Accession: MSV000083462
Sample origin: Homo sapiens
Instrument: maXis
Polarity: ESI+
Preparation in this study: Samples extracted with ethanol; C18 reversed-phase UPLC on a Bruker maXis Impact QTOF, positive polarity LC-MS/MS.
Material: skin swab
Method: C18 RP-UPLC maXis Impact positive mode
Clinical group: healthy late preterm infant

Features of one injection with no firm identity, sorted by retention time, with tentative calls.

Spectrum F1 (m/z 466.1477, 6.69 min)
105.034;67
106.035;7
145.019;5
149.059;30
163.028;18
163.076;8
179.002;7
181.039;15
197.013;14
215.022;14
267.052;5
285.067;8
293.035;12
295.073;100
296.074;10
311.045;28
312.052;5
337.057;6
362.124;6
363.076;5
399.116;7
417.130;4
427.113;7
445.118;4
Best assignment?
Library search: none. Tentative formulas, best first: C17H28N3O10S+, score 0.10.

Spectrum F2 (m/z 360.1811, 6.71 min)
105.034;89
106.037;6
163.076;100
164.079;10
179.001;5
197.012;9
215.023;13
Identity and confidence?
Tentatively Di(propylene glycol) dibenzoate, CC(COCC(C)OC(=O)c1ccccc1)OC(=O)c1ccccc1 (C20H22O5, [M+NH4]+). Class: Benzene and substituted derivatives. (p = 0.62).
Possible structures for C20H22O5 [M+NH4]+ (probability): Di(propylene glycol) dibenzoate, CC(COCC(C)OC(=O)c1ccccc1)OC(=O)c1ccccc1 62%; 2-(2-benzoyloxypropoxy)propyl benzoate, CC(COC(=O)c1ccccc1)OCC(C)OC(=O)c1ccccc1 14%; 2-(1-benzoyloxypropan-2-yloxy)propyl benzoate, CC(COC(=O)c1ccccc1)OC(C)COC(=O)c1ccccc1 6%; 3-(3-benzoyloxypropoxy)propyl benzoate, O=C(OCCCOCCCOC(=O)c1ccccc1)c1ccccc1 4%; other 14%
Peak assignments: m/z 105.034 C7H5O+; m/z 163.076 C10H11O2+ (C10H15NO3 lost)

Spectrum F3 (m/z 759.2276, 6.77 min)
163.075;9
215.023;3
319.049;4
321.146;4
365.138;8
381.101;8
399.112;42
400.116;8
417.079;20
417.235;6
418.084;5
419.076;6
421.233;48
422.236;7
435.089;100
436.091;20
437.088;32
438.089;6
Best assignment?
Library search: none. Tentative formulas, best first: C32H43N2O17S+, score 0.09.

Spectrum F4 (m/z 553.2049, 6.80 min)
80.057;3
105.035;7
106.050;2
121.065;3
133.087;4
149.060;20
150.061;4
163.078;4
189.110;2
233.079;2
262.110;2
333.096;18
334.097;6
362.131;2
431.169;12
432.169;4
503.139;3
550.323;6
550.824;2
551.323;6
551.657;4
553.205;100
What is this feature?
Ion C28H34NaO10+, likely [M+Na]+ of C28H34O10; structure open. This scan alone may not settle the call. (p = 0.70).
Possible structures for C28H34O10 [M+Na]+ (probability): bis[2-(2-benzoyloxyethoxy)ethyl] hexanedioate, O=C(CCCCC(=O)OCCOCCOC(=O)c1ccccc1)OCCOCCOC(=O)c1ccccc1 26%; other 74%
Peak assignments: m/z 105.035 C7H5O+; m/z 121.065 C8H9O+; m/z 133.087 C6H13O3+; m/z 149.060 C9H9O2+; m/z 189.110 C9H17O4+; m/z 553.205 C28H34NaO10+ precursor

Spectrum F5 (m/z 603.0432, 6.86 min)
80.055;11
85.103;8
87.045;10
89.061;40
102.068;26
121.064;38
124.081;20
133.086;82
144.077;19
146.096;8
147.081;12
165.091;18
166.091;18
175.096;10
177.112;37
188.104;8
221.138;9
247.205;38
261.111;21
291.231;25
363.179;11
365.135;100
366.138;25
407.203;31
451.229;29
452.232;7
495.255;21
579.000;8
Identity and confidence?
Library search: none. No confident formula. By mass alone: 89.061 C4H9O2+, 87.045 C4H7O2+, 85.103 C6H13+.

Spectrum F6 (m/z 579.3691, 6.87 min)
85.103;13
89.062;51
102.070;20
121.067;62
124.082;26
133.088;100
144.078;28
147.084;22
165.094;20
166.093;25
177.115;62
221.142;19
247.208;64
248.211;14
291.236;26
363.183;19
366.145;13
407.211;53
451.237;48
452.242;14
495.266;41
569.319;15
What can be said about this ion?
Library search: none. No confident formula. By mass alone: 89.062 C4H9O2+, 85.103 C6H13+.

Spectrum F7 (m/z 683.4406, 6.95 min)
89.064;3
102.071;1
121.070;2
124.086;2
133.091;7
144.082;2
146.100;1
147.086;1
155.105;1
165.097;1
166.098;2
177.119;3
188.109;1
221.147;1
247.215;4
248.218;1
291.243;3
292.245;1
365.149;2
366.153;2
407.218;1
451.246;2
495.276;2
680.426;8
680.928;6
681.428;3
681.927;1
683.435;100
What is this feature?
Best ion formula, uncertain: C35H64NaO11+. This scan alone may not settle the call.

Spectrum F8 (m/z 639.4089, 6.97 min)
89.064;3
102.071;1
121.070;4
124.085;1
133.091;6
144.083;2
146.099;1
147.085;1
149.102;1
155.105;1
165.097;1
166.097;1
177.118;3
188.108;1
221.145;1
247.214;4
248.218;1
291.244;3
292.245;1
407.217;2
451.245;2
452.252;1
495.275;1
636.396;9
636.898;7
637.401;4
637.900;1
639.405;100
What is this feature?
Best ion formula, uncertain: C33H60NaO10+. This scan alone may not settle the call.

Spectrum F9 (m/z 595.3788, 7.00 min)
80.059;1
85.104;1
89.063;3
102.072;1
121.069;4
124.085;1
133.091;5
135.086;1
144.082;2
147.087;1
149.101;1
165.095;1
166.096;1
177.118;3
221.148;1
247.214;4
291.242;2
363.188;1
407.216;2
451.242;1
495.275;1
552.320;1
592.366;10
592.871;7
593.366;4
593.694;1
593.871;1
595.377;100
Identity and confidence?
Best ion formula, uncertain: C31H56NaO9+. This scan alone may not settle the call.

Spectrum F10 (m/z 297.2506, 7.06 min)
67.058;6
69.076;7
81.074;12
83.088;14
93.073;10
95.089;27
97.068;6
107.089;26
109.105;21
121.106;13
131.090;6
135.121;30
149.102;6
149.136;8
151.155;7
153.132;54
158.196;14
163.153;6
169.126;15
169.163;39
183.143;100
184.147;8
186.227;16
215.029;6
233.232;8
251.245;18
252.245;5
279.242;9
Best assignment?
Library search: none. No confident formula. Mass differences fit CH2O2 to 251.245.

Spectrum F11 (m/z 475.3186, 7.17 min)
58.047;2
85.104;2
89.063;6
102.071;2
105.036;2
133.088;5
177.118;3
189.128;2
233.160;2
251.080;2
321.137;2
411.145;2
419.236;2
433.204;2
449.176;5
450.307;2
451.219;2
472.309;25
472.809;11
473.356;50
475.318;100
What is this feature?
Best ion formula, uncertain: C27H43N2O5+. The call may need more than this one scan.

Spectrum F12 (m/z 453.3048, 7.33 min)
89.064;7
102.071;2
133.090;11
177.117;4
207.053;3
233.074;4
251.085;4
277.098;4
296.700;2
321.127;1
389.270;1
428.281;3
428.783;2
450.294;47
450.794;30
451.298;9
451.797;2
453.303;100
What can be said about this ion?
Best ion formula, uncertain: C22H45O9+. The call may need more than this one scan.

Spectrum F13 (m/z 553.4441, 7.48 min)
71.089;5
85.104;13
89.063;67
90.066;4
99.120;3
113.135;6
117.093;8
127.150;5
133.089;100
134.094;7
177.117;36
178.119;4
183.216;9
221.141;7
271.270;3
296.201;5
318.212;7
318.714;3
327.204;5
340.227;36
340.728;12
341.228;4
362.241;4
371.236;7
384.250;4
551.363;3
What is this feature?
Best ion formula, uncertain: C28H61N2O8+. This ion alone may not settle the call. (p = 0.87).
Peak assignments: m/z 117.093 C6H13O2+; m/z 296.201 C20H26NO+; m/z 327.204 C14H31O8+; m/z 371.236 C15H35N2O8+ (C13H26 lost)

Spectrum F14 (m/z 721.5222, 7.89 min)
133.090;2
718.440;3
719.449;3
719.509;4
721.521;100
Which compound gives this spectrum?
Ion formula C40H74NaO9+; adduct and structure open. This ion alone may not settle the call.

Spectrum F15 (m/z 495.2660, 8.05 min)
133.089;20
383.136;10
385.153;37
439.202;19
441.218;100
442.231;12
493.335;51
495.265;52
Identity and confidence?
Ion C30H40O4P+, likely [M+H]+ of C30H39O4P; structure open. This scan alone may not settle the call. (p = 0.77).
Possible structures for C30H39O4P [M+H]+ (probability): tris(4-tert-butylphenyl) phosphate, CC(C)(C)c1ccc(OP(=O)(Oc2ccc(C(C)(C)C)cc2)Oc2ccc(C(C)(C)C)cc2)cc1 33%; tris[4-(2-methylpropyl)phenyl] phosphate, CC(C)Cc1ccc(OP(=O)(Oc2ccc(CC(C)C)cc2)Oc2ccc(CC(C)C)cc2)cc1 10%; other 57%
Peak assignments: m/z 385.153 C22H26O4P+ (C8H14 lost); m/z 439.202 C26H32O4P+ (C4H8 lost); m/z 441.218 C26H34O4P+ (C4H6 lost); m/z 495.265 C30H40O4P+ precursor

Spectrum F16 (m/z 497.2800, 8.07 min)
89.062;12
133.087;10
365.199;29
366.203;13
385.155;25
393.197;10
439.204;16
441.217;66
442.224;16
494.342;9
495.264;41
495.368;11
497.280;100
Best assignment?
Tentatively bis(2,4-ditert-butylphenyl) hydrogen phosphate, CC(C)(C)c1ccc(OP(=O)(O)Oc2ccc(C(C)(C)C)cc2C(C)(C)C)c(C(C)(C)C)c1 (C28H43O4P, [M+Na]+). This ion alone may not settle the call. (p = 0.53).
Peak assignments: m/z 385.155 C20H27NaO4P+ (C8H16 lost); m/z 439.204 C24H33NaO4P+ (C4H10 lost); m/z 441.217 C24H35NaO4P+ (C4H8 lost); m/z 497.280 C28H43NaO4P+ precursor

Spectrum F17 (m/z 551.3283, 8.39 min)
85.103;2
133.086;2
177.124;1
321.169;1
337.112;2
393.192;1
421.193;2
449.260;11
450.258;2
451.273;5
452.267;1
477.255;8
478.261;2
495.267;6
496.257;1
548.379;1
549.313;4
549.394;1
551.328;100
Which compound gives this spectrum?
Ion C33H44FN2O4+, likely [M+H]+ of C33H43FN2O4; structure open. This scan alone may not settle the call. (p = 0.71).
Possible structures for C33H43FN2O4 [M+H]+ (probability): Cc1nc2c(cc(C3CCC(C)(C)CC3)n2C)c(-c2cc(F)c3c(c2C)CCCO3)c1C(OC(C)(C)C)C(=O)O 27%; other 73%
Peak assignments: m/z 85.103 C6H13+; m/z 177.124 C7H17N2O3+; m/z 321.169 C22H22FO+; m/z 421.193 C25H26FN2O3+ (C8H18O lost); m/z 450.258 C32H33FN+ (CH11NO4 lost); m/z 477.255 C29H34FN2O3+ (C4H10O lost); m/z 495.267 C29H36FN2O4+ (C4H8 lost); m/z 551.328 C33H44FN2O4+ precursor

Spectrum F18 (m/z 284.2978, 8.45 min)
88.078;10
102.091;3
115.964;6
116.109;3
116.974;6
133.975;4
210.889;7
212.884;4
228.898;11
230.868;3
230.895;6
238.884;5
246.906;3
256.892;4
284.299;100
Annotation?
Reads as inorganic or metal-containing ion. (p = 0.80)

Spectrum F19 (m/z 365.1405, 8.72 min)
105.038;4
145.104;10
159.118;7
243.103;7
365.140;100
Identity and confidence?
Best ion formula, uncertain: C20H22NaO5+. This scan alone may not settle the call.
